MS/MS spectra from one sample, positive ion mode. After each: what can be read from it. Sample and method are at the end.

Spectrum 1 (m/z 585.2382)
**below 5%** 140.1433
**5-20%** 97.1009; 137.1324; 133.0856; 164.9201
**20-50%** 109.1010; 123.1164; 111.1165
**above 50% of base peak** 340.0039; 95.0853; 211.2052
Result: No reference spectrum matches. Formula: undetermined. Low-mass fragments fit 137.1324 C10H17+, 123.1164 C9H15+, 111.1165 C8H15+, 109.1010 C8H13+, 97.1009 C7H13+, 95.0853 C7H11+. Observed at 41.8 min.

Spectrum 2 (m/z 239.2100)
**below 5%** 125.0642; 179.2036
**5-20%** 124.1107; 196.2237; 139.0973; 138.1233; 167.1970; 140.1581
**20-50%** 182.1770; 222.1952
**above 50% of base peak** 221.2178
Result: Composition C14H27N2O+; not identified further. This scan alone may not settle the call. Much of the strong signal is not assigned to this ion. Observed at 40.7 min.

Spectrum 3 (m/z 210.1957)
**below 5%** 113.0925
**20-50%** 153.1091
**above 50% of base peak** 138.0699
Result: Composition C12H24N3+; not identified further. This scan alone may not settle the call. Much of the strong signal is not assigned to this ion. Observed at 40.6 min.

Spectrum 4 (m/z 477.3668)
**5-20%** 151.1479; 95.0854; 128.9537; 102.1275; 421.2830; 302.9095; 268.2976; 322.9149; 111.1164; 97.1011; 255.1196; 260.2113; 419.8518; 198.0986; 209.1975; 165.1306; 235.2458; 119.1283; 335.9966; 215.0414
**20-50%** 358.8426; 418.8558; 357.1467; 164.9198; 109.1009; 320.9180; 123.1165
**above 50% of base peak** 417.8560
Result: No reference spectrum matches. Formula: undetermined. Low-mass fragments fit 151.1479 C11H19+, 123.1165 C9H15+, 119.1283 C4H15N4+, 111.1164 C8H15+, 109.1009 C8H13+, 102.1275 C6H16N+, 97.1011 C7H13+, 95.0854 C7H11+. Observed at 40.6 min.

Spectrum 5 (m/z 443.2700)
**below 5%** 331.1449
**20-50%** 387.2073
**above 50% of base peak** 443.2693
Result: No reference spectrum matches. Ranked ion formulas (unconfirmed): C28H40ClO2+, score 0.09. Mass differences fit C4H8 to 387.2073. Observed at 42.1 min.

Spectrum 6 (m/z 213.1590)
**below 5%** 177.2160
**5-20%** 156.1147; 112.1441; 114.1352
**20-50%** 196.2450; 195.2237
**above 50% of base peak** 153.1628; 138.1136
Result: Composition C11H21N2O2+; not identified further. This scan alone may not settle the call. Observed at 40.8 min.

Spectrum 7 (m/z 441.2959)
**below 5%** 315.1912 [C18H28NaO3+]; 101.0592 [C5H9O2+]; 171.0042; 111.0436 [C6H7O2+]; 383.3047; 109.1016 [C8H13+]; 189.0155 [C8H6NaO4+]; 95.0853 [C7H11+]; 128.9530; 311.0992; 106.9376; 190.1967; 272.1997; 210.7587; 260.9168; 358.0340; 296.2742; 150.8985; 245.1901 [C17H25O+]; 256.8634; 245.2137; 272.2488; 282.8288
**5-20%** 315.1558 [C17H24NaO4+]
**above 50% of base peak** 441.2959 [C26H42NaO4+ (precursor)]
Result: C26H42NaO4+; most likely C26H42O4 as [M+Na]+. No structure assigned. Class: Benzene and substituted derivatives. Observed at 40.3 min.
Possible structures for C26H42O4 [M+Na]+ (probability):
  Diisononyl phthalate, CC(C)CCCCCCOC(=O)c1ccccc1C(=O)OCCCCCCC(C)C 0.30
  Bis(3,5,5-trimethylhexyl) phthalate, CC(CCOC(=O)c1ccccc1C(=O)OCCC(C)CC(C)(C)C)CC(C)(C)C 0.05
  Di(2,6-dimethyl-4-heptyl) phthalate, CC(C)CC(CC(C)C)OC(=O)c1ccccc1C(=O)OC(CC(C)C)CC(C)C 0.03
  other 0.62

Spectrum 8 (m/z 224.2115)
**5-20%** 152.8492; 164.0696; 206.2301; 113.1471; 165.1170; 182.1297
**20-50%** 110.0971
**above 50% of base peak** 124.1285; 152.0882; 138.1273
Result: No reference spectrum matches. Formula: undetermined. Low-mass fragments fit 138.1273 C9H16N+, 110.0971 C7H12N+. Observed at 42.4 min.

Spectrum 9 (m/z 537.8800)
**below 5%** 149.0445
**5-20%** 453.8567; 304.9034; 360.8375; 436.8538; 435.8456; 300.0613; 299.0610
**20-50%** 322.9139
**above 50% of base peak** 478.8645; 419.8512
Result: Reads as inorganic or metal-containing ion. Observed at 40.5 min.

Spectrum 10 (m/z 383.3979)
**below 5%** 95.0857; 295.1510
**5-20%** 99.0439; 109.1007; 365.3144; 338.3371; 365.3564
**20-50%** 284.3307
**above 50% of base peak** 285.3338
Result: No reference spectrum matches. Formula: undetermined. Low-mass fragments fit 109.1007 C8H13+, 99.0439 C5H7O2+. Observed at 40.1 min.

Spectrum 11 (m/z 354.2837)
**5-20%** 163.1323 [C8H19O3+]; 119.0700 [C5H11O3+]
**20-50%** 284.3305
**above 50% of base peak** 103.0752 [C5H11O2+]
Result: Best ion formula, uncertain: C17H40NO6+. Class: Organooxygen compounds. Observed at 42.2 min.
Possible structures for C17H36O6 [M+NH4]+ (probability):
  CCCCOCCOCCOCOCCOCCOCCCC 0.30
  other 0.70

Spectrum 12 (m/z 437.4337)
**below 5%** 207.2103 [C15H27+]; 153.1627 [C11H21+]
**5-20%** 191.1791 [C14H23+]; 127.1113 [C8H15O+]; 149.1321 [C11H17+]; 193.1948 [C14H25+]; 179.1787 [C13H23+]; 139.1477 [C10H19+]; 177.1635 [C13H21+]; 135.1167 [C10H15+]; 265.2714; 233.2262 [C17H29+]; 163.1478 [C12H19+]; 121.1009 [C9H13+]
**20-50%** 95.0853 [C7H11+]; 137.1321 [C10H17+]; 125.1322 [C9H17+]; 381.2908; 165.1633 [C12H21+]
**above 50% of base peak** 109.1010 [C8H13+]; 111.1166 [C8H15+]; 123.1165 [C9H15+]; 97.1010 [C7H13+]; 151.1478 [C11H19+]
Result: C29H57O2+; most likely C29H56O2 as [M+H]+. No structure assigned. Observed at 42.2 min.

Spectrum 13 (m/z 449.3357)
**5-20%** 420.3613; 97.0646 [C6H9O+]; 259.2489; 347.3864; 122.0882; 296.8839; 343.9565; 304.0539; 138.8412; 399.6878; 213.1703; 164.0065
**20-50%** 137.1315 [C10H17+]; 97.1003 [C7H13+]; 95.0856 [C7H11+]; 177.1632 [C13H21+]; 151.1470 [C11H19+]; 109.0753 [C6H9N2+]; 106.8938; 183.2358; 191.1798 [C14H23+]; 106.8787; 163.1472 [C12H19+]; 149.1301; 318.3459
**above 50% of base peak** 123.1164 [C9H15+]; 109.1009 [C8H13+]
Result: Best ion formula, uncertain: C26H45N2O4+. Observed at 40.8 min.

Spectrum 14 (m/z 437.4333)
**below 5%** 205.1950 [C15H25+]; 107.0854 [C8H11+]
**5-20%** 191.1789 [C14H23+]; 127.1114 [C8H15O+]; 149.1322 [C11H17+]; 179.1789 [C13H23+]; 193.1948 [C14H25+]; 419.3875; 135.1167 [C10H15+]; 233.2254 [C17H29+]; 139.1477 [C10H19+]; 177.1640 [C13H21+]; 163.1477 [C12H19+]; 121.1007 [C9H13+]; 207.2104 [C15H27+]
**20-50%** 95.0854 [C7H11+]; 137.1322 [C10H17+]; 125.1322 [C9H17+]; 165.1634 [C12H21+]
**above 50% of base peak** 109.1010 [C8H13+]; 123.1165 [C9H15+]; 111.1166 [C8H15+]; 97.1010 [C7H13+]; 151.1478 [C11H19+]
Result: C29H57O2+; most likely C29H56O2 as [M+H]+. No structure assigned. Observed at 41.1 min.

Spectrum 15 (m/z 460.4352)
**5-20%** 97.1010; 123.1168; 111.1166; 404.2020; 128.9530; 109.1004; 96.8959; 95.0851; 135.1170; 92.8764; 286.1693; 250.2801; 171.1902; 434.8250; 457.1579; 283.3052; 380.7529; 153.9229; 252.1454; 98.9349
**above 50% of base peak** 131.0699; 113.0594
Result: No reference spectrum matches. Ranked ion formulas (unconfirmed): C27H58NO4+, score 0.62. Assuming C27H58NO4+: fragments: 135.1170 C10H15+, 131.0699 C6H11O3+, 123.1168 C9H15+, 113.0594 C6H9O2+, 111.1166 C8H15+, 109.1004 C8H13+, 97.1010 C7H13+, 95.0851 C7H11+. Observed at 42.2 min.

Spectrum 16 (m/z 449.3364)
**5-20%** 104.9644; 119.0476
**20-50%** 109.0763 [C6H9N2+]; 111.1165 [C8H15+]; 137.1322 [C10H17+]; 393.2838; 151.1481 [C11H19+]; 128.9520; 192.8282; 255.0008; 267.3325; 154.9402; 229.9065
**above 50% of base peak** 123.1165 [C9H15+]; 109.1009 [C8H13+]; 183.1115 [C9H15N2O2+]; 351.2550 [C24H33NO+•]; 95.0851 [C7H11+]; 97.1011 [C7H13+]; 369.2675 [C24H35NO2+•]
Result: Best ion formula, uncertain: C26H45N2O4+. This scan alone may not settle the call. Observed at 41.9 min.

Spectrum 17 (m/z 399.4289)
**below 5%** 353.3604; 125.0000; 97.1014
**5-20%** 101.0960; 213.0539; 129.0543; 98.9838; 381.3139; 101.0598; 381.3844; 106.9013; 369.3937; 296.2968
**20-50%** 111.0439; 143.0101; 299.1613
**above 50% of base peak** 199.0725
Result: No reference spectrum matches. Formula: undetermined. Low-mass fragments fit 111.0439 C6H7O2+, 101.0960 C6H13O+, 101.0598 C5H9O2+. Observed at 41.1 min.

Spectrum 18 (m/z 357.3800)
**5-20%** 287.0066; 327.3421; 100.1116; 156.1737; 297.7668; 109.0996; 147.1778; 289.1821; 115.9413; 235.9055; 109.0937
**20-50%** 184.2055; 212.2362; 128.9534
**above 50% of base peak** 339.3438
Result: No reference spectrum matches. Formula: undetermined. Low-mass fragments fit 156.1737 C10H22N+, 100.1116 C6H14N+. Observed at 41.3 min.

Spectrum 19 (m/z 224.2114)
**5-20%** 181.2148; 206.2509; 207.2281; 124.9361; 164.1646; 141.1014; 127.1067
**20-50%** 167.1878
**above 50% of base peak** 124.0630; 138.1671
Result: Composition C13H26N3+; not identified further. This scan alone may not settle the call. Much of the strong signal is not assigned to this ion. Observed at 40.6 min.

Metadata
Organism or sample type: Homo sapiens
Instrument: LTQ Orbitrap Velos
Study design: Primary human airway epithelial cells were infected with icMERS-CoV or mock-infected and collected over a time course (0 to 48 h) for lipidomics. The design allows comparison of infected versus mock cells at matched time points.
Treatment: mock infection
Extract: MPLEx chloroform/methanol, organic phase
Material: primary human airway epithelial cells
Method: lipidomics, positive mode, LTQ Orbitrap Velos, HSS T3 column
Time: 48 h
Data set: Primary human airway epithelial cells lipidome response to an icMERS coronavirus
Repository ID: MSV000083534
